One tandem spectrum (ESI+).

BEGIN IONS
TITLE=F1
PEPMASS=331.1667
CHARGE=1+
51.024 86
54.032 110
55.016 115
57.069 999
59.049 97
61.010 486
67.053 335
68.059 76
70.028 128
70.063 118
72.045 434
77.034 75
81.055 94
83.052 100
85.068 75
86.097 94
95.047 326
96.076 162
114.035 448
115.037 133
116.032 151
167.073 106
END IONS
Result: Low-mass fragments fit 116.032 C4H6NO3+, 86.097 C5H12N+, 72.045 C3H6NO+, 70.028 C3H4NO+, 59.049 C3H7O+, 57.069 C4H9+, 55.016 C3H3O+, 54.032 C3H4N+. No confident formula. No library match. Observed at 82 s.

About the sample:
Organism: Antarctic bacteria
Instrument: Agilent QTOF
Preparation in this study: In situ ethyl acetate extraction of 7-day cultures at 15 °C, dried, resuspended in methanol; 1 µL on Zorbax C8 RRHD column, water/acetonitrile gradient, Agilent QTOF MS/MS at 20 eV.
Run details: medium: ISP4
Study: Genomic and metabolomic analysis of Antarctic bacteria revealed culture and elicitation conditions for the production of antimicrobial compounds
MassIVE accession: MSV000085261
